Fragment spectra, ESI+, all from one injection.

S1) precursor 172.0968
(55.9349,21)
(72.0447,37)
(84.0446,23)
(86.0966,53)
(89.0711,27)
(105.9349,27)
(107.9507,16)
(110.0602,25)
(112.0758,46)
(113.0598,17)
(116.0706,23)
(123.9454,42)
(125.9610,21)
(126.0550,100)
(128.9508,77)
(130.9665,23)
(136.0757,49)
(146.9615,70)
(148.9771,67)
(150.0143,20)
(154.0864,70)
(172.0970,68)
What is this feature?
C8H14NO3+; most likely C8H13NO3 as [M+H]+. No structure assigned. It comes off at 0.5 min.
Peaks: m/z 172.0970 C8H14NO3+ precursor; m/z 154.0864 C8H12NO2+; m/z 136.0757 C8H10NO+; m/z 126.0550 C6H8NO2+; m/z 116.0706 C5H10NO2+; m/z 113.0598 C6H9O2+; m/z 112.0758 C6H10NO+; m/z 110.0602 C6H8NO+; m/z 86.0966 C5H12N+; m/z 84.0446 C4H6NO+; m/z 72.0447 C3H6NO+

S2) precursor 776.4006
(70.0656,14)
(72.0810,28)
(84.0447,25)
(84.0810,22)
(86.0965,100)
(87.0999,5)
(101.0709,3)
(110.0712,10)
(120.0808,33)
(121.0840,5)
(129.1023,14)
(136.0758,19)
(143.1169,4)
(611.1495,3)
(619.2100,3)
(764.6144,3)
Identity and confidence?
By mass alone: 136.0758 C8H10NO+, 129.1023 C6H13N2O+, 120.0808 C8H10N+, 110.0712 C5H8N3+, 86.0965 C5H12N+, 84.0810 C5H10N+, 84.0447 C4H6NO+, 72.0810 C4H10N+, 70.0656 C4H8N+. Often a marker: 136.0758 (tyrosine immonium), 120.0808 (phenylalanine immonium), 86.0965 (leucine or isoleucine immonium); isomers are possible. No formula scored well. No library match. It comes off at 5.0 min.

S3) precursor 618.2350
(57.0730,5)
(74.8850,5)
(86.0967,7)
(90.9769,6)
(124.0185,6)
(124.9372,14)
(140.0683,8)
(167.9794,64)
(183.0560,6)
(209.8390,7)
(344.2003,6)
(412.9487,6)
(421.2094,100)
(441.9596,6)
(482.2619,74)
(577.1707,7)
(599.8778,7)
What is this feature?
C26H45NNaO10S2+; most likely C26H45NO10S2 as [M+Na]+. No structure assigned. Likely class: Steroids and steroid derivatives. This scan alone may not settle the call. It comes off at 6.4 min.
Structure candidates for C26H45NO10S2 [M+Na]+, most likely first: 3-Sulfocholyltaurine, CC(CCC(=O)NCCS(=O)(=O)O)C1CCC2C3C(O)CC4CC(OS(=O)(=O)O)CCC4(C)C3CC(O)C12C 0.11; CC(CCC(=O)NCCS(=O)(=O)O)C1CCC2C3C(OS(=O)(=O)O)CC4CC(O)CCC4(C)C3CC(O)C12C 0.07; CC(CCC(=O)NCCS(=O)(=O)O)C1CCC2C3C(OS(=O)(=O)O)C(O)C4CC(O)CCC4(C)C3CCC12C 0.06; not listed 0.76
Peaks: m/z 482.2619 C22H44NO6S2+; m/z 421.2094 C20H37O5S2+; m/z 167.9794 C3H6NO3S2+; m/z 140.0683 C5H11NNaO2+; m/z 124.9372 CHO3S2+; m/z 86.0967 C5H12N+

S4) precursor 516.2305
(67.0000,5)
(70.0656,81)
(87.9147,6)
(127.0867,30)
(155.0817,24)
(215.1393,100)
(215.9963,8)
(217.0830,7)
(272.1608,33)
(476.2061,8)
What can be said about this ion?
By mass alone: 155.0817 C7H11N2O2+, 127.0867 C6H11N2O+, 70.0656 C4H8N+. Often a marker: 70.0656 (proline immonium); isomers are possible. No formula scored well. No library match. It comes off at 0.9 min.

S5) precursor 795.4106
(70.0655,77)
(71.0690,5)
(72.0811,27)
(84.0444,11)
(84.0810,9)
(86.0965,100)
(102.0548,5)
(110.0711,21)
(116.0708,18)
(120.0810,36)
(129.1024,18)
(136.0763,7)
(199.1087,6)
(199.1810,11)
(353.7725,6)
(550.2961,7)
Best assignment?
By mass alone: 136.0763 C8H10NO+, 129.1024 C6H13N2O+, 120.0810 C8H10N+, 116.0708 C5H10NO2+, 110.0711 C5H8N3+, 86.0965 C5H12N+, 84.0810 C5H10N+, 84.0444 C4H6NO+, 72.0811 C4H10N+, 70.0655 C4H8N+. Often a marker: 120.0810 (phenylalanine immonium), 110.0711 (histidine immonium), 86.0965 (leucine or isoleucine immonium); isomers are possible. No formula scored well. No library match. It comes off at 4.2 min.

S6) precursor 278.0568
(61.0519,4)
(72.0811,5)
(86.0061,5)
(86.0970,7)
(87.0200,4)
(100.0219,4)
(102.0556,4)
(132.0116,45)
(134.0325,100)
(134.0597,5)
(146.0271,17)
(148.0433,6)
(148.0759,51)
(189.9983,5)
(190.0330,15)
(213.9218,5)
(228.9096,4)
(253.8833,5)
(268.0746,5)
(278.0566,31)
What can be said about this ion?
C10H13N3NaO3S+; most likely C10H13N3O3S as [M+Na]+. No structure assigned. This scan alone may not settle the call. It comes off at 1.2 min.
Structure candidates for C10H13N3O3S [M+Na]+, most likely first: C=C1C(O)C(CO)SC1n1ccc(N)nc1=O 0.14; C=C1C(S)C(CO)OC1n1ccc(N)nc1=O 0.03; not listed 0.83
Peaks: m/z 278.0566 C10H13N3NaO3S+ precursor; m/z 190.0330 C10H8NOS+; m/z 148.0759 C9H10NO+; m/z 148.0433 C5H10NO2S+; m/z 146.0271 C5H8NO2S+; m/z 134.0597 C8H8NO+; m/z 134.0325 C4H5N3NaO+; m/z 132.0116 C4H6NO2S+; m/z 86.0061 C3H4NS+; m/z 72.0811 C4H10N+

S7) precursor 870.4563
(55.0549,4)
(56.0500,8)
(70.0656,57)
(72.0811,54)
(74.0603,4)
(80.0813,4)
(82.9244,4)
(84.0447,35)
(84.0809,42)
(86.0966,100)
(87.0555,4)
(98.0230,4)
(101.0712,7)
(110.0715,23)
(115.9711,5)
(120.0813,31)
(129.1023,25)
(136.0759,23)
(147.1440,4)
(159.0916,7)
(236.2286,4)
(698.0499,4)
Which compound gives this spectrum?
By mass alone: 159.0916 C10H11N2+, 136.0759 C8H10NO+, 129.1023 C6H13N2O+, 120.0813 C8H10N+, 110.0715 C5H8N3+, 101.0712 C4H9N2O+, 86.0966 C5H12N+, 84.0809 C5H10N+, 84.0447 C4H6NO+, 72.0811 C4H10N+, 70.0656 C4H8N+, 56.0500 C3H6N+. Often a marker: 136.0759 (tyrosine immonium), 120.0813 (phenylalanine immonium), 110.0715 (histidine immonium); isomers are possible. No formula scored well. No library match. It comes off at 4.9 min.

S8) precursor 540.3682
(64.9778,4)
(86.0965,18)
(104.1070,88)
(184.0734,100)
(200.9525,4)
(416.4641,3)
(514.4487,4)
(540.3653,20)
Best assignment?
C26H55NO8P+; most likely C26H54NO8P as [M+H]+. No structure assigned. This scan alone may not settle the call. It comes off at 5.4 min.
Peaks: m/z 540.3653 C26H55NO8P+ precursor; m/z 184.0734 C5H15NO4P+; m/z 104.1070 C5H14NO+; m/z 86.0965 C5H12N+

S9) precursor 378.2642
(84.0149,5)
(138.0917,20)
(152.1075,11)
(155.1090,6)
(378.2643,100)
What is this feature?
Best ion formula, uncertain: C22H36NO4+. It comes off at 3.8 min.
Structure candidates for C22H35NO4 [M+H]+, most likely first: CN(C)Cc1ccc(COC(=O)C(O)(C2CCCCC2)C2CCCCC2)o1 0.12; CCOC(=O)C1(CCOC)CCN(C(C)CCc2ccc(OC)cc2)CC1 0.05; CCOC(=O)COC1CCC2C3CCC4NC(=O)CCC4(C)C3CCC12C 0.05; not listed 0.78
Peaks: m/z 378.2643 C22H36NO4+ precursor; m/z 152.1075 C9H14NO+; m/z 138.0917 C8H12NO+

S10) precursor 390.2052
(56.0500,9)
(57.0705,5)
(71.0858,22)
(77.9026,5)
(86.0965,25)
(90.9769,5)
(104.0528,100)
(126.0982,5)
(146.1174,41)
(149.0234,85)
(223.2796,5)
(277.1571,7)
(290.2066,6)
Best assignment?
By mass alone: 146.1174 C7H16NO2+, 86.0965 C5H12N+, 71.0858 C5H11+, 57.0705 C4H9+, 56.0500 C3H6N+. Often a marker: 86.0965 (leucine or isoleucine immonium); isomers are possible. Candidate ion formulas, none certain: C17H32N3O5S+, score 0.45. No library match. It comes off at 3.7 min.

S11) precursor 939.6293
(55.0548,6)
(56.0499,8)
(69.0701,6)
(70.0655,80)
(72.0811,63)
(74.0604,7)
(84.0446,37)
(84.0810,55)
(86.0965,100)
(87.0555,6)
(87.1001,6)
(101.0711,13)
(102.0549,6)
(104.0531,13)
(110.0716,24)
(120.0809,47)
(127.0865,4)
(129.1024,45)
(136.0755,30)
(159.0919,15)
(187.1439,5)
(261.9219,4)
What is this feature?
By mass alone: 159.0919 C10H11N2+, 136.0755 C8H10NO+, 129.1024 C6H13N2O+, 120.0809 C8H10N+, 110.0716 C5H8N3+, 102.0549 C4H8NO2+, 101.0711 C4H9N2O+, 87.0555 C3H7N2O+, 86.0965 C5H12N+, 84.0810 C5H10N+, 84.0446 C4H6NO+, 74.0604 C3H8NO+, 72.0811 C4H10N+, 70.0655 C4H8N+, 69.0701 C5H9+, 56.0499 C3H6N+, 55.0548 C4H7+. Often a marker: 159.0919 (tryptophan immonium), 136.0755 (tyrosine immonium), 120.0809 (phenylalanine immonium); isomers are possible. No formula scored well. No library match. It comes off at 4.7 min.

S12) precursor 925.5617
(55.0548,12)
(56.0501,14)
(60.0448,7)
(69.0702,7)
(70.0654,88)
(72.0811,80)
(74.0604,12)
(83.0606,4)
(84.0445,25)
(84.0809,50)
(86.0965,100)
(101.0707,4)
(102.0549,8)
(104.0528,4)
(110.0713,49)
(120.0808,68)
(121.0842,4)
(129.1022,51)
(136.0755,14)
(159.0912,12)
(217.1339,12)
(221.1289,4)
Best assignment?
By mass alone: 159.0912 C10H11N2+, 136.0755 C8H10NO+, 129.1022 C6H13N2O+, 120.0808 C8H10N+, 110.0713 C5H8N3+, 102.0549 C4H8NO2+, 86.0965 C5H12N+, 84.0809 C5H10N+, 84.0445 C4H6NO+, 74.0604 C3H8NO+, 72.0811 C4H10N+, 70.0654 C4H8N+, 69.0702 C5H9+, 60.0448 C2H6NO+, 56.0501 C3H6N+, 55.0548 C4H7+. Often a marker: 120.0808 (phenylalanine immonium), 110.0713 (histidine immonium), 86.0965 (leucine or isoleucine immonium); isomers are possible. No formula scored well. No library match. It comes off at 4.5 min.

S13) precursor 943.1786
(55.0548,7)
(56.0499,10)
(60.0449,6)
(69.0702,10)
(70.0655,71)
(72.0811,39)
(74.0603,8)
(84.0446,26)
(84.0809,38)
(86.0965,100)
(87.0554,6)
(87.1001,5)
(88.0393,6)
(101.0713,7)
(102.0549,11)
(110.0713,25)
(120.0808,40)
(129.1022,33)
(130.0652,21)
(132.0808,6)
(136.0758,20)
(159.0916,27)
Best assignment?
By mass alone: 159.0916 C10H11N2+, 136.0758 C8H10NO+, 132.0808 C9H10N+, 130.0652 C9H8N+, 129.1022 C6H13N2O+, 120.0808 C8H10N+, 110.0713 C5H8N3+, 102.0549 C4H8NO2+, 101.0713 C4H9N2O+, 88.0393 C3H6NO2+, 87.0554 C3H7N2O+, 86.0965 C5H12N+, 84.0809 C5H10N+, 84.0446 C4H6NO+, 74.0603 C3H8NO+, 72.0811 C4H10N+, 70.0655 C4H8N+, 69.0702 C5H9+, 60.0449 C2H6NO+, 56.0499 C3H6N+, 55.0548 C4H7+. Often a marker: 159.0916 (tryptophan immonium), 136.0758 (tyrosine immonium), 130.0652 (indole methylene); isomers are possible. No formula scored well. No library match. It comes off at 4.5 min.

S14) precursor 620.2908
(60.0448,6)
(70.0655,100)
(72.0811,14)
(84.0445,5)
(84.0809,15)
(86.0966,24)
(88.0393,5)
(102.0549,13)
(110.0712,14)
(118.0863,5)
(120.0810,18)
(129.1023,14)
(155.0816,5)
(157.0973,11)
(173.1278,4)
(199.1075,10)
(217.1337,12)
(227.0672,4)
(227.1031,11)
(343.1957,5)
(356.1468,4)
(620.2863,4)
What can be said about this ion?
By mass alone: 157.0973 C7H13N2O2+, 155.0816 C7H11N2O2+, 129.1023 C6H13N2O+, 120.0810 C8H10N+, 110.0712 C5H8N3+, 102.0549 C4H8NO2+, 86.0966 C5H12N+, 84.0809 C5H10N+, 84.0445 C4H6NO+, 72.0811 C4H10N+, 70.0655 C4H8N+, 60.0448 C2H6NO+. Often a marker: 120.0810 (phenylalanine immonium), 86.0966 (leucine or isoleucine immonium), 70.0655 (proline immonium); isomers are possible. No formula scored well. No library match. It comes off at 2.8 min.
